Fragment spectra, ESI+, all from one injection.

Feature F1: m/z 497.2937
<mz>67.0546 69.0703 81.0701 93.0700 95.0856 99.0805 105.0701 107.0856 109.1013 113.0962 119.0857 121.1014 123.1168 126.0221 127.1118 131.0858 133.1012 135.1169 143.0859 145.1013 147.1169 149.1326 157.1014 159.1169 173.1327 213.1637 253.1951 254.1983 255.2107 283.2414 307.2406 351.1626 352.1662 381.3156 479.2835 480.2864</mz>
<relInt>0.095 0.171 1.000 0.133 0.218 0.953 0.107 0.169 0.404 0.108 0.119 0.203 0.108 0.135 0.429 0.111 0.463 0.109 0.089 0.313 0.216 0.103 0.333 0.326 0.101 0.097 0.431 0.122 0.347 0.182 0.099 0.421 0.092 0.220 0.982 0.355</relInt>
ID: Losses from the precursor: H2O to 479.2835. Candidate ion formulas, none certain: C27H45O6S+ 0.65. Assuming C27H45O6S+: assigned ions: 479.2835 C27H43O5S+, 351.1626 C19H27O4S+, 283.2414 C21H31+, 255.2107 C19H27+, 253.1951 C19H25+, 213.1637 C16H21+, 173.1327 C13H17+, 159.1169 C12H15+, 157.1014 C12H13+, 149.1326 C11H17+, 147.1169 C11H15+, 145.1013 C11H13+, 143.0859 C11H11+, 135.1169 C10H15+, 133.1012 C10H13+, 131.0858 C10H11+, 127.1118 C8H15O+, 123.1168 C9H15+, 121.1014 C9H13+, 119.0857 C9H11+, 113.0962 C7H13O+, 109.1013 C8H13+, 107.0856 C8H11+, 105.0701 C8H9+, 99.0805 C6H11O+, 95.0856 C7H11+, 93.0700 C7H9+, 81.0701 C6H9+, 69.0703 C5H9+, 67.0546 C5H7+. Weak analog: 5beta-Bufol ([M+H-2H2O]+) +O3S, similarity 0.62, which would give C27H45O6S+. tR 2.9 min.

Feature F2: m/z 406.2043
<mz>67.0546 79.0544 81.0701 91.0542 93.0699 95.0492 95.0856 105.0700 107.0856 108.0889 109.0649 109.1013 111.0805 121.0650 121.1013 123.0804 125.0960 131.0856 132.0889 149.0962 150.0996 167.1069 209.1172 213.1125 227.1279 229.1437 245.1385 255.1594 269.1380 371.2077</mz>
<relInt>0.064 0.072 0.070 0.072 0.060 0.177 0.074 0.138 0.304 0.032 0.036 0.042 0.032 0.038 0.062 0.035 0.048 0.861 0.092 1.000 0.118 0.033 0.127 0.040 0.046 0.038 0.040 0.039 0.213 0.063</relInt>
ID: Tentative composition C18H32NO9+. A better scan would help confirm this. tR 2.9 min.
Fragment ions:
- 269.1380 C14H21O5+
- 245.1385 C12H21O5+
- 227.1279 C12H19O4+
- 213.1125 C11H17O4+
- 209.1172 C12H17O3+
- 149.0962 C10H13O+
- 131.0856 C10H11+
- 125.0960 C8H13O+
- 121.1013 C9H13+
- 109.1013 C8H13+
- 107.0856 C8H11+
- 105.0700 C8H9+
- 95.0856 C7H11+
- 95.0492 C6H7O+
- 93.0699 C7H9+
- 91.0542 C7H7+
- 81.0701 C6H9+
- 79.0544 C6H7+
- 67.0546 C5H7+

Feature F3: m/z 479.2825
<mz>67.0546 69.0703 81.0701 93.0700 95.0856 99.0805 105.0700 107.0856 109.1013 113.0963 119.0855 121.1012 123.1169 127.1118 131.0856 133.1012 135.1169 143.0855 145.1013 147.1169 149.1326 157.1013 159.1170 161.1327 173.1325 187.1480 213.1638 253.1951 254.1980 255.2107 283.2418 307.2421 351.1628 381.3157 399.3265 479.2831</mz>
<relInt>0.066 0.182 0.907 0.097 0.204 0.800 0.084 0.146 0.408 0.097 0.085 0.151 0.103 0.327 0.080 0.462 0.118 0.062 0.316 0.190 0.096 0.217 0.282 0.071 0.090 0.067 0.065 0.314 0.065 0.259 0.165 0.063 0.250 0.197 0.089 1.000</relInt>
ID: Tentative composition C27H43O5S+. tR 2.8 min.
Fragment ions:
- 479.2831 precursor
- 399.3265 C27H43O2+
- 381.3157 C27H41O+
- 351.1628 C19H27O4S+
- 307.2421 C23H31+
- 283.2418 C21H31+
- 255.2107 C19H27+
- 253.1951 C19H25+
- 213.1638 C16H21+
- 187.1480 C14H19+
- 173.1325 C13H17+
- 161.1327 C12H17+
- 159.1170 C12H15+
- 157.1013 C12H13+
- 149.1326 C11H17+
- 147.1169 C11H15+
- 145.1013 C11H13+
- 143.0855 C11H11+
- 135.1169 C10H15+
- 133.1012 C10H13+
- 131.0856 C10H11+
- 127.1118 C8H15O+
- 123.1169 C9H15+
- 121.1012 C9H13+
- 119.0855 C9H11+
- 113.0963 C7H13O+
- 109.1013 C8H13+
- 107.0856 C8H11+
- 105.0700 C8H9+
- 99.0805 C6H11O+
- 95.0856 C7H11+
- 93.0700 C7H9+
- 81.0701 C6H9+
- 69.0703 C5H9+
- 67.0546 C5H7+

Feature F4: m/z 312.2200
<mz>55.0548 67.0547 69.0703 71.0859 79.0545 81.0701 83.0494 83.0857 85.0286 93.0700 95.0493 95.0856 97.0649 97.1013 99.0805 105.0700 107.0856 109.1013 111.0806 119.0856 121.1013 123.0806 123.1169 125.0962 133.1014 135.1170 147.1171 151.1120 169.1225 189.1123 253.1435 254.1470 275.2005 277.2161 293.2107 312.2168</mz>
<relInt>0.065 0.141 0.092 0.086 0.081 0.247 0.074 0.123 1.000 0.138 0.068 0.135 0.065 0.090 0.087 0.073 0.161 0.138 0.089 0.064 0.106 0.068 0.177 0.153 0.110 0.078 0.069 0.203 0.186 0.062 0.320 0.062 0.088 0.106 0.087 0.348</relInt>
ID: Tentative composition C17H30NO4+. tR 2.9 min.
Fragment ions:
- 312.2168 precursor
- 253.1435 C14H21O4+
- 189.1123 C9H17O4+
- 169.1225 C10H17O2+
- 151.1120 C10H15O+
- 147.1171 C11H15+
- 135.1170 C10H15+
- 133.1014 C10H13+
- 125.0962 C8H13O+
- 123.1169 C9H15+
- 123.0806 C8H11O+
- 121.1013 C9H13+
- 119.0856 C9H11+
- 111.0806 C7H11O+
- 109.1013 C8H13+
- 107.0856 C8H11+
- 105.0700 C8H9+
- 99.0805 C6H11O+
- 97.1013 C7H13+
- 97.0649 C6H9O+
- 95.0856 C7H11+
- 95.0493 C6H7O+
- 93.0700 C7H9+
- 85.0286 C4H5O2+
- 83.0857 C6H11+
- 83.0494 C5H7O+
- 81.0701 C6H9+
- 79.0545 C6H7+
- 71.0859 C5H11+
- 69.0703 C5H9+
- 67.0547 C5H7+
- 55.0548 C4H7+

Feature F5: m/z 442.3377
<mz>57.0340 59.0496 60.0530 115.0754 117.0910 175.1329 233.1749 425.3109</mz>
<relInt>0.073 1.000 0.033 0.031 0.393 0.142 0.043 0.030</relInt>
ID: Likely PPG (7), CC(O)COC(C)COC(C)COC(C)COC(C)COC(C)COC(C)CO (C21H44O8, [M+NH4]+). Likely class: Organooxygen compounds. tR 2.9 min.
Ranked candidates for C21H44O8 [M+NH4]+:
- 0.85 PPG (7), CC(O)COC(C)COC(C)COC(C)COC(C)COC(C)COC(C)CO
- 0.03 CC(O)COCC(C)OCC(C)OCC(C)OCC(C)OCC(C)OCC(C)O
- 0.12 something else
Fragment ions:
- 233.1749 C12H25O4+
- 175.1329 C9H19O3+
- 117.0910 C6H13O2+
- 59.0496 C3H7O+
- 57.0340 C3H5O+

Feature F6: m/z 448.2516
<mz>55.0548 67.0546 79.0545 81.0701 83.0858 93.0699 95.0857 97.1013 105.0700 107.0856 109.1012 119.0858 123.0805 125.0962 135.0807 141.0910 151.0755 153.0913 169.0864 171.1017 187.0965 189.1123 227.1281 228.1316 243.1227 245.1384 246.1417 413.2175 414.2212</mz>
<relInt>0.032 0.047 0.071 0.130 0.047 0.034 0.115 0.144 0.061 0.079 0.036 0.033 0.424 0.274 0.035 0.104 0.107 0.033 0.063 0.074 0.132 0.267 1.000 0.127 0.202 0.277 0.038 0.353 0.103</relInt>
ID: Tentative composition C21H38NO9+. tR 2.9 min.
Fragment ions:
- 413.2175 C21H33O8+
- 245.1384 C12H21O5+
- 243.1227 C12H19O5+
- 227.1281 C12H19O4+
- 189.1123 C9H17O4+
- 187.0965 C9H15O4+
- 171.1017 C9H15O3+
- 169.0864 C9H13O3+
- 151.0755 C9H11O2+
- 141.0910 C8H13O2+
- 125.0962 C8H13O+
- 123.0805 C8H11O+
- 107.0856 C8H11+
- 105.0700 C8H9+
- 97.1013 C7H13+
- 95.0857 C7H11+
- 83.0858 C6H11+
- 81.0701 C6H9+
- 79.0545 C6H7+
- 67.0546 C5H7+

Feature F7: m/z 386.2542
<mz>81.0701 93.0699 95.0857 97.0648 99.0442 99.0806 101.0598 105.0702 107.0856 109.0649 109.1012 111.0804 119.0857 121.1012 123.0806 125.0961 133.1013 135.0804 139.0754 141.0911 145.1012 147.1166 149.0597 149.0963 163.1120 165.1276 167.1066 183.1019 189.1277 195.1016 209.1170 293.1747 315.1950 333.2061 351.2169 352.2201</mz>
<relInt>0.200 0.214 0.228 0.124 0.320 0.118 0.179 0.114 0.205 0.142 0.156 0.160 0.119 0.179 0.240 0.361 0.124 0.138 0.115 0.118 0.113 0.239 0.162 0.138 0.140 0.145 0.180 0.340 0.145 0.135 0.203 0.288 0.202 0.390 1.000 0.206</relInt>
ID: Tentative composition C20H36NO6+. tR 2.9 min.
Fragment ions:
- 351.2169 C20H31O5+
- 333.2061 C20H29O4+
- 315.1950 C20H27O3+
- 293.1747 C17H25O4+
- 209.1170 C12H17O3+
- 195.1016 C11H15O3+
- 189.1277 C13H17O+
- 183.1019 C10H15O3+
- 167.1066 C10H15O2+
- 165.1276 C11H17O+
- 163.1120 C11H15O+
- 149.0963 C10H13O+
- 149.0597 C9H9O2+
- 147.1166 C11H15+
- 145.1012 C11H13+
- 141.0911 C8H13O2+
- 139.0754 C8H11O2+
- 135.0804 C9H11O+
- 133.1013 C10H13+
- 125.0961 C8H13O+
- 123.0806 C8H11O+
- 121.1012 C9H13+
- 119.0857 C9H11+
- 111.0804 C7H11O+
- 109.1012 C8H13+
- 109.0649 C7H9O+
- 107.0856 C8H11+
- 105.0702 C8H9+
- 101.0598 C5H9O2+
- 99.0806 C6H11O+
- 99.0442 C5H7O2+
- 97.0648 C6H9O+
- 95.0857 C7H11+
- 93.0699 C7H9+
- 81.0701 C6H9+

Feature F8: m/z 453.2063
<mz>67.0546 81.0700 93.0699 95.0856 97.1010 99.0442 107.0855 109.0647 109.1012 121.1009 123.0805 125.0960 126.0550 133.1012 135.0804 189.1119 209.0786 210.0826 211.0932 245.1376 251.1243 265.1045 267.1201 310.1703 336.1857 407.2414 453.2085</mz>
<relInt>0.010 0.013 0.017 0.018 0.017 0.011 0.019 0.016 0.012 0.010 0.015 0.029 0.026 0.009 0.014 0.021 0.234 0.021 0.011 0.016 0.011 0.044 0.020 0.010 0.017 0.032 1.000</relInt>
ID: Ion C21H34NaO9+, likely [M+Na]+ of C21H34O9; structure open. tR 2.9 min.
Fragment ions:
- 453.2085 precursor
- 267.1201 C12H20NaO5+
- 265.1045 C12H18NaO5+
- 251.1243 C12H20NaO4+
- 211.0932 C9H16NaO4+
- 209.0786 C9H14NaO4+
- 189.1119 C9H17O4+
- 135.0804 C9H11O+
- 133.1012 C10H13+
- 125.0960 C8H13O+
- 123.0805 C8H11O+
- 121.1009 C9H13+
- 109.1012 C8H13+
- 109.0647 C7H9O+
- 107.0855 C8H11+
- 99.0442 C5H7O2+
- 97.1010 C7H13+
- 95.0856 C7H11+
- 93.0699 C7H9+
- 81.0700 C6H9+
- 67.0546 C5H7+

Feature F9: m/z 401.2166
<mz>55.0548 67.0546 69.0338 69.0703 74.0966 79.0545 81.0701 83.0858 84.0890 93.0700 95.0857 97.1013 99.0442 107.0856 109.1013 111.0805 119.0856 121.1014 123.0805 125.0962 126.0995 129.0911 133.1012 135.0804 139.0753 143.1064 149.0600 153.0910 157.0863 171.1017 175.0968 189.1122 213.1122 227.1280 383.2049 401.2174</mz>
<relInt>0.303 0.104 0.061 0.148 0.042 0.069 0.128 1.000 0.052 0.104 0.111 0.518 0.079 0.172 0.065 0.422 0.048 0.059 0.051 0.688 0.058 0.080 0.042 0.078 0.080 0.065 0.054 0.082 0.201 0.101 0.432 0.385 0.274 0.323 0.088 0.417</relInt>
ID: Tentative composition C20H33O8+. tR 2.9 min.
Fragment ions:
- 401.2174 precursor
- 383.2049 C20H31O7+
- 227.1280 C12H19O4+
- 213.1122 C11H17O4+
- 189.1122 C9H17O4+
- 175.0968 C8H15O4+
- 171.1017 C9H15O3+
- 157.0863 C8H13O3+
- 153.0910 C9H13O2+
- 149.0600 C9H9O2+
- 143.1064 C8H15O2+
- 139.0753 C8H11O2+
- 135.0804 C9H11O+
- 133.1012 C10H13+
- 129.0911 C7H13O2+
- 125.0962 C8H13O+
- 123.0805 C8H11O+
- 121.1014 C9H13+
- 119.0856 C9H11+
- 111.0805 C7H11O+
- 109.1013 C8H13+
- 107.0856 C8H11+
- 99.0442 C5H7O2+
- 97.1013 C7H13+
- 95.0857 C7H11+
- 93.0700 C7H9+
- 83.0858 C6H11+
- 81.0701 C6H9+
- 79.0545 C6H7+
- 69.0703 C5H9+
- 69.0338 C4H5O+
- 67.0546 C5H7+
- 55.0548 C4H7+

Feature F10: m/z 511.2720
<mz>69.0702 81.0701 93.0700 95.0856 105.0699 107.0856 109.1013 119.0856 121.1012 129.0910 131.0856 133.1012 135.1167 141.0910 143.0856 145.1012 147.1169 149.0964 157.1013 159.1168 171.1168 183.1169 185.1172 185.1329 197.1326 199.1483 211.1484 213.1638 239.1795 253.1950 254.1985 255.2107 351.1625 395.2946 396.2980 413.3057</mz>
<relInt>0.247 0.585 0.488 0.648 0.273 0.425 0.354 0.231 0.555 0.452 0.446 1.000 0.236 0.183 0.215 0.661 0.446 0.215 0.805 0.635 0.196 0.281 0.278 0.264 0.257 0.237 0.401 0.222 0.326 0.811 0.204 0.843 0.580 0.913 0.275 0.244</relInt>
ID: Ion C27H43O7S+, likely [M+H]+ of C27H42O7S; structure open. Likely class: Steroids and steroid derivatives. tR 2.9 min.
Fragment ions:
- 413.3057 C27H41O3+
- 351.1625 C19H27O4S+
- 255.2107 C19H27+
- 253.1950 C19H25+
- 239.1795 C18H23+
- 213.1638 C16H21+
- 211.1484 C16H19+
- 199.1483 C15H19+
- 197.1326 C15H17+
- 185.1329 C14H17+
- 185.1172 C10H17O3+
- 183.1169 C14H15+
- 171.1168 C13H15+
- 159.1168 C12H15+
- 157.1013 C12H13+
- 149.0964 C10H13O+
- 147.1169 C11H15+
- 145.1012 C11H13+
- 143.0856 C11H11+
- 141.0910 C8H13O2+
- 135.1167 C10H15+
- 133.1012 C10H13+
- 131.0856 C10H11+
- 129.0910 C7H13O2+
- 121.1012 C9H13+
- 119.0856 C9H11+
- 109.1013 C8H13+
- 107.0856 C8H11+
- 105.0699 C8H9+
- 95.0856 C7H11+
- 93.0700 C7H9+
- 81.0701 C6H9+
- 69.0702 C5H9+

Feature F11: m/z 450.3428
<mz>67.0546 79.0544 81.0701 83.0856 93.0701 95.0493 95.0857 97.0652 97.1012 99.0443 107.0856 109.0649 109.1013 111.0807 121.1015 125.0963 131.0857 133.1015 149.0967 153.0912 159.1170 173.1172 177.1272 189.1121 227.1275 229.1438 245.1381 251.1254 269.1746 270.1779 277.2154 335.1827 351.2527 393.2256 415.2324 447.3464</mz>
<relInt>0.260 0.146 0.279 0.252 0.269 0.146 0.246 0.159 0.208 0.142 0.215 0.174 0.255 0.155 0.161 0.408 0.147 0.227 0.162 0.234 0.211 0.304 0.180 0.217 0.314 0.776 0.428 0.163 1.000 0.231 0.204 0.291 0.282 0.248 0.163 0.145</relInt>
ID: By mass alone: 159.1170 C12H15+, 149.0967 C10H13O+, 133.1015 C10H13+, 131.0857 C10H11+, 121.1015 C9H13+, 109.1013 C8H13+, 107.0856 C8H11+, 97.1012 C7H13+, 95.0857 C7H11+, 93.0701 C7H9+, 83.0856 C6H11+, 81.0701 C6H9+, 79.0544 C6H7+, 67.0546 C5H7+. Candidate ion formulas, none certain: C23H48NO7+ 0.20. tR 2.8 min.

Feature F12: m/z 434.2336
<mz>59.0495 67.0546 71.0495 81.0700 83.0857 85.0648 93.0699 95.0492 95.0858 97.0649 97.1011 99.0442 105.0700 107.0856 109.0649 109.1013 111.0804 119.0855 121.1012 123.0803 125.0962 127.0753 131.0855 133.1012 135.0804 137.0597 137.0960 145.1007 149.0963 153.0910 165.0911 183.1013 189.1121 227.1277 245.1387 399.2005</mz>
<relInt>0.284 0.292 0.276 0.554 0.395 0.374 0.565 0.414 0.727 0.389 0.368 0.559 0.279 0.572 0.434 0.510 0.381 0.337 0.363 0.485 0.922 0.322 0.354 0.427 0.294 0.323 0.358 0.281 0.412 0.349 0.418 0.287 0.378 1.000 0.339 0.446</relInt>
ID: Tentative composition C24H36NO4S+. A better scan would help confirm this. tR 2.9 min.
Fragment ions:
- 399.2005 C24H31O3S+
- 227.1277 C12H19O4+
- 189.1121 C9H17O4+
- 183.1013 C10H15O3+
- 165.0911 C10H13O2+
- 153.0910 C9H13O2+
- 149.0963 C10H13O+
- 145.1007 C11H13+
- 137.0960 C9H13O+
- 137.0597 C8H9O2+
- 135.0804 C9H11O+
- 133.1012 C10H13+
- 131.0855 C10H11+
- 127.0753 C7H11O2+
- 125.0962 C8H13O+
- 123.0803 C8H11O+
- 121.1012 C9H13+
- 119.0855 C9H11+
- 111.0804 C7H11O+
- 109.1013 C8H13+
- 109.0649 C7H9O+
- 107.0856 C8H11+
- 105.0700 C8H9+
- 99.0442 C5H7O2+
- 97.1011 C7H13+
- 97.0649 C6H9O+
- 95.0858 C7H11+
- 95.0492 C6H7O+
- 93.0699 C7H9+
- 85.0648 C5H9O+
- 83.0857 C6H11+
- 81.0700 C6H9+
- 71.0495 C4H7O+
- 67.0546 C5H7+
- 59.0495 C3H7O+

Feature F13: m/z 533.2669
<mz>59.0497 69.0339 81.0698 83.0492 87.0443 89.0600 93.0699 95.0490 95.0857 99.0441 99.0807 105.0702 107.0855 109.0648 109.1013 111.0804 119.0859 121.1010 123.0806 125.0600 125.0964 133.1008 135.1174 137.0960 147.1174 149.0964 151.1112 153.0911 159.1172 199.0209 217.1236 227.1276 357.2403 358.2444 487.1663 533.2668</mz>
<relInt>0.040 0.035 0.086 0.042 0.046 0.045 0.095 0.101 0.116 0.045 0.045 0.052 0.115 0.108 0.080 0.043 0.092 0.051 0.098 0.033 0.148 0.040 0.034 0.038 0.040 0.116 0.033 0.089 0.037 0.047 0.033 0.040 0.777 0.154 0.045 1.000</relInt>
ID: By mass alone: 147.1174 C11H15+, 133.1008 C10H13+, 121.1010 C9H13+, 119.0859 C9H11+, 109.1013 C8H13+, 107.0855 C8H11+, 105.0702 C8H9+, 95.0857 C7H11+, 93.0699 C7H9+, 89.0600 C4H9O2+, 87.0443 C4H7O2+, 81.0698 C6H9+, 59.0497 C3H7O+. Candidate ion formulas, none certain: C28H41N2O6S+ 0.10. tR 2.9 min.

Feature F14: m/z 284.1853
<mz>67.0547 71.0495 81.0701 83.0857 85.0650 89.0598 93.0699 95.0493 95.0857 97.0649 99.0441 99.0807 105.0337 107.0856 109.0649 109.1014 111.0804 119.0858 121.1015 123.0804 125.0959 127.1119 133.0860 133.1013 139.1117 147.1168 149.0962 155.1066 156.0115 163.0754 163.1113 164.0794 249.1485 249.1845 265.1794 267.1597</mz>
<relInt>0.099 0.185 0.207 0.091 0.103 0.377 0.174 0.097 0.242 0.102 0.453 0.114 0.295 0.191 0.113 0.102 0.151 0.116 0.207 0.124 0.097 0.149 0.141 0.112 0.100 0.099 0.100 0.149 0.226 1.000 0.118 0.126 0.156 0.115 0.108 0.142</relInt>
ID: Tentative composition C15H26NO4+. tR 2.9 min.
Fragment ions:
- 267.1597 C15H23O4+
- 249.1485 C15H21O3+
- 163.1113 C11H15O+
- 155.1066 C9H15O2+
- 149.0962 C10H13O+
- 147.1168 C11H15+
- 139.1117 C9H15O+
- 133.1013 C10H13+
- 127.1119 C8H15O+
- 125.0959 C8H13O+
- 123.0804 C8H11O+
- 121.1015 C9H13+
- 119.0858 C9H11+
- 111.0804 C7H11O+
- 109.1014 C8H13+
- 109.0649 C7H9O+
- 107.0856 C8H11+
- 105.0337 C7H5O+
- 99.0807 C6H11O+
- 99.0441 C5H7O2+
- 97.0649 C6H9O+
- 95.0857 C7H11+
- 95.0493 C6H7O+
- 93.0699 C7H9+
- 85.0650 C5H9O+
- 83.0857 C6H11+
- 81.0701 C6H9+
- 71.0495 C4H7O+
- 67.0547 C5H7+

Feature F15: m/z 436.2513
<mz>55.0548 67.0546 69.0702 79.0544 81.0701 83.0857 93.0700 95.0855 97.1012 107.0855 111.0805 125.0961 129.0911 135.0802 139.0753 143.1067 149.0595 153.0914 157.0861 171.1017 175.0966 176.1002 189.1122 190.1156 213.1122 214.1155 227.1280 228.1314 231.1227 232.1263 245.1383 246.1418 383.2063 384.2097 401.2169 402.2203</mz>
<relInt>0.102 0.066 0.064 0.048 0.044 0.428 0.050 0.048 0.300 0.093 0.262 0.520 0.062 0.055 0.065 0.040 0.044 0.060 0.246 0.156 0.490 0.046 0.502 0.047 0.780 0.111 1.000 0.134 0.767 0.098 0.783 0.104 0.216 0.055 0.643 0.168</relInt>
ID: Tentative composition C20H38NO9+. tR 2.9 min.
Fragment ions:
- 401.2169 C20H33O8+
- 383.2063 C20H31O7+
- 245.1383 C12H21O5+
- 231.1227 C11H19O5+
- 227.1280 C12H19O4+
- 213.1122 C11H17O4+
- 189.1122 C9H17O4+
- 175.0966 C8H15O4+
- 171.1017 C9H15O3+
- 157.0861 C8H13O3+
- 153.0914 C9H13O2+
- 149.0595 C9H9O2+
- 139.0753 C8H11O2+
- 135.0802 C9H11O+
- 129.0911 C7H13O2+
- 125.0961 C8H13O+
- 111.0805 C7H11O+
- 107.0855 C8H11+
- 97.1012 C7H13+
- 95.0855 C7H11+
- 93.0700 C7H9+
- 83.0857 C6H11+
- 81.0701 C6H9+
- 79.0544 C6H7+
- 69.0702 C5H9+
- 67.0546 C5H7+
- 55.0548 C4H7+

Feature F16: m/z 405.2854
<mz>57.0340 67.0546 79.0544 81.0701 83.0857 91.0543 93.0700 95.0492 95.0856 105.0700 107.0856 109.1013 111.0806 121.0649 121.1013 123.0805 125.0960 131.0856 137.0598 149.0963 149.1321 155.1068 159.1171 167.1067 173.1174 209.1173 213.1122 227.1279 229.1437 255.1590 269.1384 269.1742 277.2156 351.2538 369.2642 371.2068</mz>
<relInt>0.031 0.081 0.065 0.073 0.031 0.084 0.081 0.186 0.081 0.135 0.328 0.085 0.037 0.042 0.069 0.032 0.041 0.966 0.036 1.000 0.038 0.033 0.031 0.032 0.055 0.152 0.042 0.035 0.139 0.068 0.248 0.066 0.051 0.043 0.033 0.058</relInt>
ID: Ion C21H41O7+, likely [M+H]+ of C21H40O7; structure open. tR 2.8 min.
Fragment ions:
- 351.2538 C21H35O4+
- 277.2156 C18H29O2+
- 229.1437 C12H21O4+
- 213.1122 C11H17O4+
- 209.1173 C12H17O3+
- 173.1174 C9H17O3+
- 149.0963 C10H13O+
- 131.0856 C10H11+
- 125.0960 C8H13O+
- 121.1013 C9H13+
- 121.0649 C8H9O+
- 109.1013 C8H13+
- 107.0856 C8H11+
- 105.0700 C8H9+
- 95.0856 C7H11+
- 95.0492 C6H7O+
- 93.0700 C7H9+
- 91.0543 C7H7+
- 81.0701 C6H9+
- 79.0544 C6H7+
- 67.0546 C5H7+

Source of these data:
Organism or sample type: Homo sapiens
Instrument: Q Exactive
Time: day 7
Extract: ethanol-water (9:1)
Method: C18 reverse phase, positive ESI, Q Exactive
Material: feces
